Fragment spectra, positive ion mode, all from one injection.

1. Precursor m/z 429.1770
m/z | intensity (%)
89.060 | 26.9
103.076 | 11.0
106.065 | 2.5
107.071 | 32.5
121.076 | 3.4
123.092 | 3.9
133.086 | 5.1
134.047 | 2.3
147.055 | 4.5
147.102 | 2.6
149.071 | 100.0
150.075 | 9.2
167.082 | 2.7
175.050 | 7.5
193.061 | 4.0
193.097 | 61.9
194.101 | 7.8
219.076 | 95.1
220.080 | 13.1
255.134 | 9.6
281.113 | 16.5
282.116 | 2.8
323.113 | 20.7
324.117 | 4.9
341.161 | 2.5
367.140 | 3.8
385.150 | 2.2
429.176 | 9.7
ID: Tentative composition C21H25N4O6+. Retention 3.6 min.
Peak assignments: 103.076 C5H11O2+ | 107.071 C4H11O3+ | 147.055 C8H7N2O+ | 149.071 C8H9N2O+ | 175.050 C9H7N2O2+ | 193.097 C10H13N2O2+ | 219.076 C11H11N2O3+ | 281.113 C13H17N2O5+ (C8H8N2O lost) | 323.113 C17H15N4O3+ (C4H10O3 lost) | 429.176 precursor
Candidates for C21H24N4O6 [M+H]+, with the chance of each: Cc1ccc(NC(=O)Nc2ccc(C)c(NC(=O)OCCOCCO)c2)cc1N=C=O (in silico) (14%) | something else (86%)

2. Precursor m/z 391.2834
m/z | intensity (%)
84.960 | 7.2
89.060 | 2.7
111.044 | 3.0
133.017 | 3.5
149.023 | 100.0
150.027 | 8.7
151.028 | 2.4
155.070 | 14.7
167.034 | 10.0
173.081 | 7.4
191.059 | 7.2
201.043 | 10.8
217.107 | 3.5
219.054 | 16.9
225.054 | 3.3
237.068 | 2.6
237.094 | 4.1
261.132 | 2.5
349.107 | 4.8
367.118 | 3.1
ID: [M+H]+ of C24H38O4; a weak lead is Dioctyl Phthalate, CCCCCCCCOC(=O)c1ccccc1C(=O)OCCCCCCCC or something close to it. Likely class: Benzene and substituted derivatives. Retention 3.5 min.
Peak assignments: 149.023 C8H5O3+ | 167.034 C8H7O4+

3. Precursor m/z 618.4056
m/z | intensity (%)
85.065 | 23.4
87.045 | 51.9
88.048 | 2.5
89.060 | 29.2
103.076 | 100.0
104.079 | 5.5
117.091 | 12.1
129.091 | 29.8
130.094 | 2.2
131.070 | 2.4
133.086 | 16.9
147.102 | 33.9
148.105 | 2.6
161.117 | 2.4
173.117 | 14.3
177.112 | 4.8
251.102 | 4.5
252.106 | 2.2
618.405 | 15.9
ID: [M+NH4]+ of C28H56O13; best candidate, uncertain: C=CCOCCOCCOCCOCCOCCOCCOCCOCCOCCOCCOCCOCCOC. Retention 3.6 min.
Peak assignments: 85.065 C5H9O+ | 87.045 C4H7O2+ | 89.060 C4H9O2+ | 103.076 C5H11O2+ | 117.091 C6H13O2+ | 129.091 C7H13O2+ | 147.102 C7H15O3+ | 173.117 C9H17O3+ | 177.112 C8H17O4+ | 618.405 precursor
Candidates for C28H56O13 [M+NH4]+, with the chance of each: C=CCOCCOCCOCCOCCOCCOCCOCCOCCOCCOCCOCCOCCOC (58%) | COCCOCCOCCOCCOCCOCCOCCOCCOCCOCCOCCOC1CCCCO1 (5%) | C=COCCCOCCOCCOCCOCCOCCOCCOCCOCCOCCOCCOCCOC (3%) | something else (34%)

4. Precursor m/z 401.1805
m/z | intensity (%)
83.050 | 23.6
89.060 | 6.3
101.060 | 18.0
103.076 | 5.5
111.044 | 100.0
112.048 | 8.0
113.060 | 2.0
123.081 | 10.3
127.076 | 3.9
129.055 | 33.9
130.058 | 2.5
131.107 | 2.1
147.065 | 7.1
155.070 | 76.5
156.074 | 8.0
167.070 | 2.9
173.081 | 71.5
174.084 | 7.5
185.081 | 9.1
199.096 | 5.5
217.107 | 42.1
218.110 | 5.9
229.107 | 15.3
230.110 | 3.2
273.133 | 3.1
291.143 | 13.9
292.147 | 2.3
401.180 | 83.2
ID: Reads as magnesium adduct ion (MgC13H33N2O8S+). Retention 3.5 min.

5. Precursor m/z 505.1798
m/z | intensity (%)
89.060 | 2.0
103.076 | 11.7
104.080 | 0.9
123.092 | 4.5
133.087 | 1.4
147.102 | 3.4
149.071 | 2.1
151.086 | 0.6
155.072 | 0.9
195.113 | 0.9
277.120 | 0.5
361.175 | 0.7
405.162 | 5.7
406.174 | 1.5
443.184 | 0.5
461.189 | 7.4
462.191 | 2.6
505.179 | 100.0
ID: Precursor loses CO2 to 461.189. Small ions: 89.060 C4H9O2+. Often a marker: 89.060 (polyethylene glycol unit); isomers are possible. No confident formula. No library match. Retention 3.6 min.

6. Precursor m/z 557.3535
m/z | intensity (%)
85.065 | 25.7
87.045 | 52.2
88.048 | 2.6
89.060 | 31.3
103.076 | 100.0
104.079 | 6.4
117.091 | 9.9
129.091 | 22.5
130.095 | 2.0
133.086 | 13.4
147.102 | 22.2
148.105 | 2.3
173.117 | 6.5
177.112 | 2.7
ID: [M+H]+ of C26H52O12; best candidate, uncertain: C=CCOCCOCCOCCOCCOCCOCCOCCOCCOCCOCCOCCOC. Likely class: Organooxygen compounds. Retention 3.6 min.
Peak assignments: 85.065 C5H9O+ | 87.045 C4H7O2+ | 89.060 C4H9O2+ | 103.076 C5H11O2+ | 117.091 C6H13O2+ | 129.091 C7H13O2+ | 147.102 C7H15O3+ | 173.117 C9H17O3+
Candidates for C26H52O12 [M+H]+, with the chance of each: C=CCOCCOCCOCCOCCOCCOCCOCCOCCOCCOCCOCCOC (61%) | COCCOCCOCCOCCOCCOCCOCCOCCOCCOCCOC1CCCCO1 (6%) | C=COCCCOCCOCCOCCOCCOCCOCCOCCOCCOCCOCCOC (3%) | something else (30%)

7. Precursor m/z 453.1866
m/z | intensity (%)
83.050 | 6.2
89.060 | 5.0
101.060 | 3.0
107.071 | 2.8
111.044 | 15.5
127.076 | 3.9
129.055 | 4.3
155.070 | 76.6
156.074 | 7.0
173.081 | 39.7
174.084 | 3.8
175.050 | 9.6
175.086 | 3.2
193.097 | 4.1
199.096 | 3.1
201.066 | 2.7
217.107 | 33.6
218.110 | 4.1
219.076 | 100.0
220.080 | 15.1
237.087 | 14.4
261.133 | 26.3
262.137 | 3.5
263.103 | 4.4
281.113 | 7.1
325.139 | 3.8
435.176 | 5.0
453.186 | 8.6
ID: Ranked ion formulas (unconfirmed): C25H29N2O4S+ (score 0.19, explains 100%). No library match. Retention 3.6 min.

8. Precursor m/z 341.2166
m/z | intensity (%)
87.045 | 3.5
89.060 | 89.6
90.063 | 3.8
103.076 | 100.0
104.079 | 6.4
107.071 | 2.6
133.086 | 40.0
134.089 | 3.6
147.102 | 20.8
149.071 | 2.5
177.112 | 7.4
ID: [M+H]+ of C15H32O8; a weak lead is COCCOCCOCCOCCOCCOCCOCCO or something close to it. Likely class: Organooxygen compounds. Retention 3.6 min.
Peak assignments: 89.060 C4H9O2+ | 103.076 C5H11O2+ | 147.102 C7H15O3+ (C8H18O5 lost) | 177.112 C8H17O4+ (C7H16O4 lost)
Candidates for C15H32O8 [M+H]+, with the chance of each: COCCOCCOCCOCCOCCOCCOCCO (50%) | something else (50%)

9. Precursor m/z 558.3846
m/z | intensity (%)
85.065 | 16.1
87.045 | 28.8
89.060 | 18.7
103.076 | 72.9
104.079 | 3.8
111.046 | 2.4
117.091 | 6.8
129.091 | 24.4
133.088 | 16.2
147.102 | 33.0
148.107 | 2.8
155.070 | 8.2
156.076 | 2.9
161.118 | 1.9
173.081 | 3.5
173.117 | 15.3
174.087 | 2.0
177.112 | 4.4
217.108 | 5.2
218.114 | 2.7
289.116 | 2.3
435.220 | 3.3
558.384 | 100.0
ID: C26H56NO11+; most likely C26H52O11 as [M+NH4]+. No structure assigned. A better scan would help confirm this. Retention 3.5 min.
Peak assignments: 85.065 C5H9O+ | 87.045 C4H7O2+ | 89.060 C4H9O2+ | 103.076 C5H11O2+ | 117.091 C6H13O2+ | 129.091 C7H13O2+ | 147.102 C7H15O3+ | 173.117 C9H17O3+ | 177.112 C8H17O4+ | 217.108 C10H17O5+ | 558.384 precursor
Candidates, with the chance of each: COCCOCCOCCOCCOCCOCCOCCOCCOCCCCC(=O)OC(C)(C)C as [M+NH4]+ (in silico) (6%) | CCCNCCOCCOCCOCCOCCOCCOCCOCCOCCOCCOCCOC as [M+H]+ (5%) | something else (89%)

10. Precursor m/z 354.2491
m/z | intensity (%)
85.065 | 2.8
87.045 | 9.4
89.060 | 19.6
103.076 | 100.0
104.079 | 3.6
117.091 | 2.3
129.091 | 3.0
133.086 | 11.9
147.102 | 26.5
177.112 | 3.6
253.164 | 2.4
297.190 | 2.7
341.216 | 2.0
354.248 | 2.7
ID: C16H36NO7+; most likely C16H32O7 as [M+NH4]+. No structure assigned. Likely class: Organooxygen compounds. Retention 3.7 min.
Peak assignments: 87.045 C4H7O2+ | 89.060 C4H9O2+ | 103.076 C5H11O2+ | 147.102 C7H15O3+ | 354.248 precursor

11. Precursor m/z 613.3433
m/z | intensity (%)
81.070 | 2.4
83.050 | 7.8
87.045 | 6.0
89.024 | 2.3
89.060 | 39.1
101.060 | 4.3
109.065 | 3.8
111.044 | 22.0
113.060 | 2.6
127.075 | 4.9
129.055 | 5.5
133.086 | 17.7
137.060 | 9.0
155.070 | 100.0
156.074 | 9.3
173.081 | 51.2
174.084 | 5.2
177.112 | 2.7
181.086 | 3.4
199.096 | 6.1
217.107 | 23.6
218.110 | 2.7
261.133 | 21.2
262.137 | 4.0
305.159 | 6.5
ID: Tentative composition C28H53O14+. Retention 3.6 min.
Peak assignments: 83.050 C5H7O+ | 87.045 C4H7O2+ | 89.060 C4H9O2+ | 101.060 C5H9O2+ | 111.044 C6H7O2+ | 127.075 C7H11O2+ | 129.055 C6H9O3+ | 137.060 C8H9O2+ | 199.096 C10H15O4+ | 217.107 C10H17O5+ | 261.133 C12H21O6+ | 305.159 C14H25O7+

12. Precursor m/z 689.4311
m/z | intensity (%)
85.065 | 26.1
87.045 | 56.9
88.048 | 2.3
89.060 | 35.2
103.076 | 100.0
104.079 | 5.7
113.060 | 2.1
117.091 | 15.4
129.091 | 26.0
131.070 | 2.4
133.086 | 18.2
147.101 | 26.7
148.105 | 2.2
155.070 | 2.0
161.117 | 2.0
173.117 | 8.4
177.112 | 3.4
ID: Tentative composition C32H65O15+. Retention 3.7 min.
Peak assignments: 85.065 C5H9O+ | 87.045 C4H7O2+ | 89.060 C4H9O2+ | 103.076 C5H11O2+ | 117.091 C6H13O2+ | 129.091 C7H13O2+ | 147.101 C7H15O3+ | 173.117 C9H17O3+

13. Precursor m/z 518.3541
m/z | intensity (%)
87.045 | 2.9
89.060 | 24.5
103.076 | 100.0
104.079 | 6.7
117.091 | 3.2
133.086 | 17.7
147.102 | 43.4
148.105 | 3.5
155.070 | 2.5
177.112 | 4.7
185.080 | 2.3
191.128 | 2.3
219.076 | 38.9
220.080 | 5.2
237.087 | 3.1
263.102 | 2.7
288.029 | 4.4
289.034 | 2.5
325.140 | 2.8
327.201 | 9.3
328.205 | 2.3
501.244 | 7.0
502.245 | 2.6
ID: Tentative composition C23H52NO11+. Retention 3.5 min.
Peak assignments: 89.060 C4H9O2+ | 103.076 C5H11O2+ | 147.102 C7H15O3+ | 177.112 C8H17O4+ | 327.201 C14H31O8+ (C9H21NO3 lost)

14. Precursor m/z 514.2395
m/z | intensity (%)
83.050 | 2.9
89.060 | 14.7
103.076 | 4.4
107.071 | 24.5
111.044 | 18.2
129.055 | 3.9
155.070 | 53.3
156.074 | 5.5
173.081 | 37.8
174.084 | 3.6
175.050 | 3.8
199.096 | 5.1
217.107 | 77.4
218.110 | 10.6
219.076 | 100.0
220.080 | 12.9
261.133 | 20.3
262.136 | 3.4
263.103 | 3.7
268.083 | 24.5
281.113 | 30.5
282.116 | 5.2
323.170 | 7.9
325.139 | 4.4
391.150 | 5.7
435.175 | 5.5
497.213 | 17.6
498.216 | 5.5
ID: Tentative composition C23H36N3O10+. Retention 3.7 min.
Peak assignments: 89.060 C4H9O2+ | 103.076 C5H11O2+ | 107.071 C4H11O3+ | 111.044 C6H7O2+ | 219.076 C11H11N2O3+ | 261.133 C12H21O6+ | 268.083 C12H14NO6+ | 281.113 C13H17N2O5+ | 325.139 C15H21N2O6+ (C8H15NO4 lost) | 435.175 C21H27N2O8+ (C2H9NO2 lost) | 497.213 C23H33N2O10+ (NH3 lost)

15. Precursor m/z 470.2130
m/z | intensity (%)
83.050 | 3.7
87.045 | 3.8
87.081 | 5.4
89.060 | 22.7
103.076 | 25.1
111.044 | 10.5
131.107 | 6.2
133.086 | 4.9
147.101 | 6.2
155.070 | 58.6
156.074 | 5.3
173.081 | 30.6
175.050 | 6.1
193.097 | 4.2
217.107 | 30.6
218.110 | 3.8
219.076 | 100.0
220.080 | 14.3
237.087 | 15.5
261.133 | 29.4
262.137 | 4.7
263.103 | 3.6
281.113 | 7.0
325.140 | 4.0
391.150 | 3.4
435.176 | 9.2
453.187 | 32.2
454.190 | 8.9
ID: Precursor loses NH3 to 453.187. Small ions: 89.060 C4H9O2+. Often a marker: 89.060 (polyethylene glycol unit); isomers are possible. Ranked ion formulas (unconfirmed): C25H32N3O4S+ (score 0.43, explains 100%); C19H33N3NaO9+ (score 0.15, explains 100%); C22H36N3O4S2+ (score 0.14, explains 100%). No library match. Retention 3.6 min.

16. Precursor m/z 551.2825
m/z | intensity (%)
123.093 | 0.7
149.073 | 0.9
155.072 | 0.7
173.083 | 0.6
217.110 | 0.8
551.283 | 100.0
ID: C24H48KO11+; most likely C24H48O11 as [M+K]+. No structure assigned. This ion alone may not settle the call. Retention 3.5 min.
Peak assignments: 149.073 C8H14K+ | 217.110 C10H17O5+ | 551.283 precursor

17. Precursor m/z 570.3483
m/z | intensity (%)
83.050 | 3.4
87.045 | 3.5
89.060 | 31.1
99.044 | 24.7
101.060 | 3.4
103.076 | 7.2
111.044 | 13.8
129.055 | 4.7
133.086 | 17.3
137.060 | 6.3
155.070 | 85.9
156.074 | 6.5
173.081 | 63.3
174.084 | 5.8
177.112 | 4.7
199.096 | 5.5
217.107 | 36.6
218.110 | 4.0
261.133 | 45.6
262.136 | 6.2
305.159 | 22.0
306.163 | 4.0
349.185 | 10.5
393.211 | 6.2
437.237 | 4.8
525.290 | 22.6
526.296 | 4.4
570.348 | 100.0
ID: Precursor loses C2H7N to 525.290. Small ions: 89.060 C4H9O2+. Often a marker: 89.060 (polyethylene glycol unit); isomers are possible. Ranked ion formulas (unconfirmed): C26H52NO12+ (score 0.30, explains 94%). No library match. Retention 3.5 min.

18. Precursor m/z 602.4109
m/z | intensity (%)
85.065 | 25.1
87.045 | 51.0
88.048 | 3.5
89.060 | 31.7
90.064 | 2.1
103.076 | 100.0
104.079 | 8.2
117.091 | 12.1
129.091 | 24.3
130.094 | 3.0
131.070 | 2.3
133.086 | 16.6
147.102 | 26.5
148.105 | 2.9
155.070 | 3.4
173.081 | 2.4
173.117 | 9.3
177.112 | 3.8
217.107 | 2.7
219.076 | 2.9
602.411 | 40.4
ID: Tentative composition C28H60NO12+. Retention 3.6 min.
Peak assignments: 85.065 C5H9O+ | 87.045 C4H7O2+ | 89.060 C4H9O2+ | 103.076 C5H11O2+ | 117.091 C6H13O2+ | 129.091 C7H13O2+ | 147.102 C7H15O3+ | 173.117 C9H17O3+ | 602.411 precursor
Candidates for C28H56O12 [M+NH4]+, with the chance of each: C=CCOCCOCCOCCOCCOCCOCCOCCOCCOCCOCCOCCOC(C)C (11%) | something else (89%)

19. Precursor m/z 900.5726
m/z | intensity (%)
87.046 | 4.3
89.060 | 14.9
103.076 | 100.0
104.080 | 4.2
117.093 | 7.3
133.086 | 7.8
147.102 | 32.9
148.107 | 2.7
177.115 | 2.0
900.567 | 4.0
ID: C40H86NO20+; most likely C40H82O20 as [M+NH4]+. No structure assigned. Retention 3.5 min.
Peak assignments: 87.046 C4H7O2+ | 89.060 C4H9O2+ | 103.076 C5H11O2+ | 117.093 C6H13O2+ | 147.102 C7H15O3+
Candidates for C40H82O20 [M+NH4]+, with the chance of each: COCCOCCOCCOCCOCCOCCOCCOCCOCCOCCOCCOCCOCCOCCOCCOCCOCCOCCOCCOC (in silico) (17%) | something else (83%)

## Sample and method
Organism or sample type: Homo sapiens
Instrument: Q Exactive
Preparation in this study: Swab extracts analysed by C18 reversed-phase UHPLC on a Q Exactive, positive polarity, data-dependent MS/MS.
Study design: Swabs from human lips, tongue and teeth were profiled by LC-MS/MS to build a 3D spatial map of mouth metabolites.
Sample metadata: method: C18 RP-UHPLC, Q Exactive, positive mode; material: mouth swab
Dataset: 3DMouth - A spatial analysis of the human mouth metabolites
